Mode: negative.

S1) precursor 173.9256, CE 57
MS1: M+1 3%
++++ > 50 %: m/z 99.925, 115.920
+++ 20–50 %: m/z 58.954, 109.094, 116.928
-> Likely metal adduct ion. (p = 0.86). tR 0.4 min.

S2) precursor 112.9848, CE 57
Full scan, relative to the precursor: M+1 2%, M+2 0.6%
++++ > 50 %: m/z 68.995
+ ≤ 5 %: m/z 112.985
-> Likely Trifluoroacetic acid, O=C(O)C(F)(F)F (C2HF3O2, [M-H]-). Likely class: Carboxylic acids and derivatives. This scan alone may not settle the call. (p = 0.78). tR 0.3 min.
Ranked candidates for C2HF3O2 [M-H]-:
Trifluoroacetic acid, O=C(O)C(F)(F)F (0.78)
none of these (0.22)
Fragment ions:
112.985 = C2F3O2- (precursor)
68.995 = CF3-

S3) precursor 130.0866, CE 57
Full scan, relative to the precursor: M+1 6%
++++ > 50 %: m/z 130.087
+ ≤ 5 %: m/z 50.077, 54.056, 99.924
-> Best ion formula, uncertain: C6H12NO2-. tR 0.3 min.

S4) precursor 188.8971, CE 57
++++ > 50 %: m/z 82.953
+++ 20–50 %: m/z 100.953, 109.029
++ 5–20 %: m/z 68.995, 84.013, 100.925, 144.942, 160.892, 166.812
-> Likely inorganic or metal-containing ion. (p = 0.80) The spectrum may be mixed. tR 0.3 min.

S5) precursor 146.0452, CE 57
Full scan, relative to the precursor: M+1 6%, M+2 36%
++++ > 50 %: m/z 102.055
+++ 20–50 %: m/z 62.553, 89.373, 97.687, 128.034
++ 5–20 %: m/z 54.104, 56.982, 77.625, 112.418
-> C5H8NO4-; most likely C5H9NO4 as [M-H]-. No structure assigned. Some main peaks are unassigned, so the spectrum may be mixed. tR 0.4 min.

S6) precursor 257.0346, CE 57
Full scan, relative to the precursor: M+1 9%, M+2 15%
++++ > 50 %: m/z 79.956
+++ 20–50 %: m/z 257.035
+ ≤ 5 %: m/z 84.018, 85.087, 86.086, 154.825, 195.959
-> Likely inorganic or metal-containing ion. (p = 0.65). tR 0.4 min.

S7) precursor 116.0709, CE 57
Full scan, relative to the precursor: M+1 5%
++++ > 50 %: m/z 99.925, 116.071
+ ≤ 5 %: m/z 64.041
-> The ion is C5H10NO2-. This scan alone may not settle the call. tR 0.3 min.

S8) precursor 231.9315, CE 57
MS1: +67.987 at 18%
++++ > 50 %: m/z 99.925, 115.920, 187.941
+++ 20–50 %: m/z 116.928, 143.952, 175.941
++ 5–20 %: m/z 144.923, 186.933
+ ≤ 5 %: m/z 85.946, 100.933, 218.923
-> Likely inorganic or metal-containing ion. (p = 0.80). tR 0.3 min.

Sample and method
Instrument: Thermo Q Exactive HF hybrid Orbitrap
Preparation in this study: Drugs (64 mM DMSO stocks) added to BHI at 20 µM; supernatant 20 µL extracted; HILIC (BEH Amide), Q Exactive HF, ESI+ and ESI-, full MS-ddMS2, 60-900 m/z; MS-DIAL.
Treatment: Tripelennaminehydrochloride
Dose: 20 µM
Medium: Brain Heart Infusion
Run type: medium control
Material: bacterial growth medium
Title: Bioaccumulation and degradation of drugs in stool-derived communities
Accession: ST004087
